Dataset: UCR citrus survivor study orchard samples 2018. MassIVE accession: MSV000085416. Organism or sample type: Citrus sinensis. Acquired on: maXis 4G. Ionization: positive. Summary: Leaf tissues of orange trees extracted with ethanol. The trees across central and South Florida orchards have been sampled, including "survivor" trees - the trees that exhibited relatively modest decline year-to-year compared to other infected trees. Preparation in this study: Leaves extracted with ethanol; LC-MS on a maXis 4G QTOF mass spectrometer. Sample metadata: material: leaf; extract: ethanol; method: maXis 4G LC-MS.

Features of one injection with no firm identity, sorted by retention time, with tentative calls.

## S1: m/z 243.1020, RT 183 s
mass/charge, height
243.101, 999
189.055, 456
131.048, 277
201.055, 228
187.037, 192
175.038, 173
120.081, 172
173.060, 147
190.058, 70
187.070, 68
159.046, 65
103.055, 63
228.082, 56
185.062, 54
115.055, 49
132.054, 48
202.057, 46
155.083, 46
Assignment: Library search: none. Ranked ion formulas (unconfirmed): C15H15O3+ (score 0.84, explains 50%). Under C15H15O3+: main product ions: 201.055 C12H9O3+, 189.055 C11H9O3+, 175.038 C10H7O3+, 173.060 C11H9O2+, 131.048 C9H7O+, 115.055 C9H7+, 103.055 C8H7+. Mass differences fit C3H6 to 201.055, C5H8 to 175.038.

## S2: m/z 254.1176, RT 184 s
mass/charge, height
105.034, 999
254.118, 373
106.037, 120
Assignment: Tentative composition C16H16NO2+. This scan alone may not settle the call.
Annotated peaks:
- 105.034 C7H5O+
- 254.118 C16H16NO2+ (precursor)

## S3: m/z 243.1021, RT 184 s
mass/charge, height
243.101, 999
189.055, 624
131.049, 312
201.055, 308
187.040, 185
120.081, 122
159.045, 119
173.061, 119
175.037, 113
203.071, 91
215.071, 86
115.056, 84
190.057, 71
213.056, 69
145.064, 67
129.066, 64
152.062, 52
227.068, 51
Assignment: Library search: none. Ranked ion formulas (unconfirmed): C15H15O3+ (score 0.94, explains 54%). Under C15H15O3+: fragments: 215.071 C13H11O3+, 203.071 C12H11O3+, 201.055 C12H9O3+, 189.055 C11H9O3+, 187.040 C11H7O3+, 145.064 C10H9O+, 131.049 C9H7O+. Mass differences fit C2H4 to 215.071, C3H6 to 201.055, C4H8 to 187.040.

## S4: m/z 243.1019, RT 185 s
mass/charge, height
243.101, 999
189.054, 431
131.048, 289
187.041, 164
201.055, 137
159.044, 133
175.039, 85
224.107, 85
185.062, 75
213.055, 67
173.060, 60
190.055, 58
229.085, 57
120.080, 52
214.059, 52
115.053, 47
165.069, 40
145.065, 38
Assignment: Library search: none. No confident formula. Mass differences fit C3H6 to 201.055, C5H8 to 175.039.

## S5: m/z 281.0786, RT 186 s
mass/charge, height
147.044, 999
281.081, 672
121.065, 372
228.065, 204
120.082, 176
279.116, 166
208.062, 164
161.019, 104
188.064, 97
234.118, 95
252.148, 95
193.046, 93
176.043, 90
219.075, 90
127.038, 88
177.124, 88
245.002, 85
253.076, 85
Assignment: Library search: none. No confident formula. Low-mass fragments fit 121.065 C8H9O+, 120.082 C8H10N+.

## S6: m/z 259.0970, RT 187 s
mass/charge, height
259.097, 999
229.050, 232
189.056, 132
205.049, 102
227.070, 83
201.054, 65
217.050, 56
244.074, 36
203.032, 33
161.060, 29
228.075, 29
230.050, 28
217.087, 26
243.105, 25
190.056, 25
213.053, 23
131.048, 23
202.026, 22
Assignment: Ion C15H15O4+, likely [M+H]+ of C15H14O4; structure open. Likely class: Coumarins and derivatives.
Annotated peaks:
- 131.048 C9H7O+
- 161.060 C10H9O2+ (C5H6O2 lost)
- 201.054 C12H9O3+ (C3H6O lost)
- 205.049 C11H9O4+ (C4H6 lost)
- 213.053 C13H9O3+ (C2H6O lost)
- 217.050 C12H9O4+ (C3H6 lost)
- 217.087 C13H13O3+ (C2H2O lost)
- 227.070 C14H11O3+ (CH4O lost)
- 229.050 C13H9O4+ (C2H6 lost)
- 244.074 C14H12O4+•
- 259.097 C15H15O4+ (precursor)
Candidates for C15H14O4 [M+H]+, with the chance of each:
- 0.24 Xanthoxyletin, COc1c2c(cc3oc(=O)ccc13)OC(C)(C)C=C2
- 0.07 5-Methoxyseselin, COc1cc2c(c3oc(=O)ccc13)C=CC(C)(C)O2
- 0.69 other

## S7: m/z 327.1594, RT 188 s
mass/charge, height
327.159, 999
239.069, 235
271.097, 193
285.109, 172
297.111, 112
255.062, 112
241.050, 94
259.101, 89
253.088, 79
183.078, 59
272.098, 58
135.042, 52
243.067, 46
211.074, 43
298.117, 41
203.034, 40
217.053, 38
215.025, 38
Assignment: Composition C20H23O4+; not identified further. This scan alone may not settle the call.

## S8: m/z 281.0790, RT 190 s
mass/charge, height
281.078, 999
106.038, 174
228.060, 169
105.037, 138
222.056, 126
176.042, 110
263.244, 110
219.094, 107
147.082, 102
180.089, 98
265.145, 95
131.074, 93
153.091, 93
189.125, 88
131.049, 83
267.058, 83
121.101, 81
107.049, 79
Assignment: Tentative composition C15H14NaO4+.

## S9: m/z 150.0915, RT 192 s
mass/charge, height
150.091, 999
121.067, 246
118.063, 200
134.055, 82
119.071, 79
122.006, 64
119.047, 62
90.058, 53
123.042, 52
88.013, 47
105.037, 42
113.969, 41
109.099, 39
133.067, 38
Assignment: Tentative composition C9H12NO+.

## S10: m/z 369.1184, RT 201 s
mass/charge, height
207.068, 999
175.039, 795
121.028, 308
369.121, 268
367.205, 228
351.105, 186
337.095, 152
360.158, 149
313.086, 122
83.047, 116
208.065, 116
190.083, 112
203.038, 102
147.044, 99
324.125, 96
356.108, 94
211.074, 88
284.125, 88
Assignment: Ion C17H21O9+, likely [M+H]+ of C17H20O9; structure open.

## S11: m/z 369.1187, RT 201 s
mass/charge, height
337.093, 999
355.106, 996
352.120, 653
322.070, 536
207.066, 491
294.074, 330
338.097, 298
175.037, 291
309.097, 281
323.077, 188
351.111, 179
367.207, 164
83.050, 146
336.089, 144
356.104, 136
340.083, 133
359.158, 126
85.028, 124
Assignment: Composition C17H21O9+; not identified further. This scan alone may not settle the call.
Annotated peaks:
- 83.050 C5H7O+
- 85.028 C4H5O2+
- 207.066 C11H11O4+
- 294.074 C14H14O7+•
- 309.097 C15H17O7+ (C2H4O2 lost)
- 322.070 C15H14O8+•
- 323.077 C15H15O8+ (C2H6O lost)
- 337.093 C16H17O8+ (CH4O lost)

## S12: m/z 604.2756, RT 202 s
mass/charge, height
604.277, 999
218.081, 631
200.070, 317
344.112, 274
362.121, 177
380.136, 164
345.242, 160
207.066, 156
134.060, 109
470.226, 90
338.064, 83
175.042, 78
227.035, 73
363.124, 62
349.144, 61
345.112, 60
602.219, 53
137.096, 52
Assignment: Tentative composition C30H39N5NaO7+.
Annotated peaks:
- 134.060 C8H8NO+
- 137.096 C9H13O+
- 200.070 C12H10NO2+
- 218.081 C12H12NO3+
- 345.112 C22H17O4+
- 345.242 C22H33O3+
- 604.277 C30H39N5NaO7+ (precursor)
Candidates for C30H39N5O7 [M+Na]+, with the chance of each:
- 0.10 COCCCNC(=O)C1(CCC(=O)OC(C)(C)C)N=C(c2ccc(OCCCO)cc2)OC1c1ccccc1N=[N+]=[N-]
- 0.90 other

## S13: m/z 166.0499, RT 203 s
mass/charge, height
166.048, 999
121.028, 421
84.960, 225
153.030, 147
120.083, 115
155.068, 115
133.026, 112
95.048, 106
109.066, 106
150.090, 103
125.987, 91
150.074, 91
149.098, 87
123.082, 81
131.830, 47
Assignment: Tentative composition C8H8NO3+.

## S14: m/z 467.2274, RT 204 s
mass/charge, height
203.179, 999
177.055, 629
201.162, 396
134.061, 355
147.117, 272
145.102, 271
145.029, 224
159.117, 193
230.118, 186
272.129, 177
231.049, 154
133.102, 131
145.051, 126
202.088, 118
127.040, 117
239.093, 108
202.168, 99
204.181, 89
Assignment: Tentative composition C24H35O9+. This scan alone may not settle the call.
Annotated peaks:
- 127.040 C6H7O3+
- 133.102 C10H13+
- 145.029 C9H5O2+
- 145.102 C11H13+
- 147.117 C11H15+
- 159.117 C12H15+
- 177.055 C10H9O3+
- 203.179 C15H23+
- 231.049 C9H11O7+

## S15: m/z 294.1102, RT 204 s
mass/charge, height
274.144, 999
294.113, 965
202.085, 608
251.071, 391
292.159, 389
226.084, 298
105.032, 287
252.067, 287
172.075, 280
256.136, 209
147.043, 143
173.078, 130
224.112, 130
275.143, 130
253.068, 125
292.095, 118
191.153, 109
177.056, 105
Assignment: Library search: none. No confident formula.

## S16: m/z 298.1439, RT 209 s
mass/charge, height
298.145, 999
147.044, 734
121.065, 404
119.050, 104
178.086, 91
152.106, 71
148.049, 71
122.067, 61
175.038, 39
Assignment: [M+H]+ of C18H19NO3, probably CN(CCc1ccc(O)cc1)C(=O)C=Cc1ccc(O)cc1.
Annotated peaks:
- 119.050 C8H7O+
- 121.065 C8H9O+
- 147.044 C9H7O2+ coumaroyl acylium
- 152.106 C9H14NO+ (piece *N(C)CCc1ccc(O)cc1)
- 175.038 C10H7O3+
- 178.086 C10H12NO2+
- 298.145 C18H20NO3+ (precursor)
Candidates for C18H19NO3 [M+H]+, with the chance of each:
- 0.71 CN(CCc1ccc(O)cc1)C(=O)C=Cc1ccc(O)cc1
- 0.29 other

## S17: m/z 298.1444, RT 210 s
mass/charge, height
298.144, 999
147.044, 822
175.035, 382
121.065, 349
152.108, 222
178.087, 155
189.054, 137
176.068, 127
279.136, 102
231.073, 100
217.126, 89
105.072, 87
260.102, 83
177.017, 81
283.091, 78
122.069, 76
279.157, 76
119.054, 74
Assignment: Ion C18H20NO3+, likely [M+H]+ of C18H19NO3; structure open.
Annotated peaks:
- 121.065 C8H9O+
- 147.044 C9H7O2+
- 178.087 C10H12NO2+
- 189.054 C11H9O3+
- 298.144 C18H20NO3+ (precursor)

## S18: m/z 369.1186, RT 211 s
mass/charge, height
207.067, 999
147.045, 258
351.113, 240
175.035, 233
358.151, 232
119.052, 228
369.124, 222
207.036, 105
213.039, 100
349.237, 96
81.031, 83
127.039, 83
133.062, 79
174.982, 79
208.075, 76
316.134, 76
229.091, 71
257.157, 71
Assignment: Composition C17H21O9+; not identified further. Some main peaks are unassigned, so the spectrum may be mixed.

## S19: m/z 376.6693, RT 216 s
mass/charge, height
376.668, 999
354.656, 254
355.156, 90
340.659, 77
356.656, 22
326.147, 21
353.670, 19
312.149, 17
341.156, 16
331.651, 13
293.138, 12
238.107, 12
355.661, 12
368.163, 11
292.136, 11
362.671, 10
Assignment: Reads as inorganic or metal-containing ion. This scan alone may not settle the call.

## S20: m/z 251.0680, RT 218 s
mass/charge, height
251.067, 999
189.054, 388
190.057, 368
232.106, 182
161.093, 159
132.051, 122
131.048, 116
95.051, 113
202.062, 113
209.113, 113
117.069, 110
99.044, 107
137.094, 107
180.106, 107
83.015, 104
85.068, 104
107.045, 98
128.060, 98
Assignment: Composition C14H12NaO3+; not identified further. Another ion of the same compound would help confirm this.

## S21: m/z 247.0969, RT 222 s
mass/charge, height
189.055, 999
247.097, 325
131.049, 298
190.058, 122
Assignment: Tentatively 7-methoxy-8-(3-oxobutyl)chromen-2-one, COc1ccc2ccc(=O)oc2c1CCC(C)=O or a related isomer (C14H14O4, [M+H]+). Likely class: Coumarins and derivatives.
Annotated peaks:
- 131.049 C9H7O+
- 189.055 C11H9O3+ (C3H6O lost)
- 247.097 C14H15O4+ (precursor)
Candidates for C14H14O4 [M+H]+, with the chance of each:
- 0.42 7-methoxy-8-(3-oxobutyl)chromen-2-one, COc1ccc2ccc(=O)oc2c1CCC(C)=O
- 0.58 other

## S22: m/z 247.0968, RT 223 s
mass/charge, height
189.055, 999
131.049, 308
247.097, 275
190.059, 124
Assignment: Tentatively 7-methoxy-8-(3-oxobutyl)chromen-2-one, COc1ccc2ccc(=O)oc2c1CCC(C)=O or a related isomer (C14H14O4, [M+H]+). Likely class: Coumarins and derivatives.
Annotated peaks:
- 131.049 C9H7O+
- 189.055 C11H9O3+ (C3H6O lost)
- 247.097 C14H15O4+ (precursor)
Candidates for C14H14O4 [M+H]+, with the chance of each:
- 0.42 7-methoxy-8-(3-oxobutyl)chromen-2-one, COc1ccc2ccc(=O)oc2c1CCC(C)=O
- 0.58 other

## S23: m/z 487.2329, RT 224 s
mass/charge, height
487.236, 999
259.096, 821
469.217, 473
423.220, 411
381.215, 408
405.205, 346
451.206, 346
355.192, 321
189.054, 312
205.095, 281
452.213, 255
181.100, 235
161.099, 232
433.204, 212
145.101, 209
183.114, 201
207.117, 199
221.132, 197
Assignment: Tentative composition C27H35O8+.

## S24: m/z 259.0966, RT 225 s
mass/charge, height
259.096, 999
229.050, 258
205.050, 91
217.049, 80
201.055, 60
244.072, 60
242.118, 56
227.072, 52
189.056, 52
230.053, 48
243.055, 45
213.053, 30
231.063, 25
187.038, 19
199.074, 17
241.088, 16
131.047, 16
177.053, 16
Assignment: Ion C15H15O4+, likely [M+H]+ of C15H14O4; structure open.
Annotated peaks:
- 187.038 C11H7O3+ (C4H8O lost)
- 199.074 C13H11O2+ (C2H4O2 lost)
- 201.055 C12H9O3+ (C3H6O lost)
- 205.050 C11H9O4+ (C4H6 lost)
- 213.053 C13H9O3+ (C2H6O lost)
- 217.049 C12H9O4+ (C3H6 lost)
- 229.050 C13H9O4+ (C2H6 lost)
- 244.072 C14H12O4+•
- 259.096 C15H15O4+ (precursor)
Candidates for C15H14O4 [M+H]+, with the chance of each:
- 0.24 Xanthoxyletin, COc1c2c(cc3oc(=O)ccc13)OC(C)(C)C=C2
- 0.07 5-Methoxyseselin, COc1cc2c(c3oc(=O)ccc13)C=CC(C)(C)O2
- 0.69 other

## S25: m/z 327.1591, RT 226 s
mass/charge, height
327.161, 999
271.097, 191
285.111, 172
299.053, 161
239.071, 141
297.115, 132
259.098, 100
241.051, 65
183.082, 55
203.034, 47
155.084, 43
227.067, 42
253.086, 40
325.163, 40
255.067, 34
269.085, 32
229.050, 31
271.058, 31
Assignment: Composition C20H23O4+; not identified further. This scan alone may not settle the call.
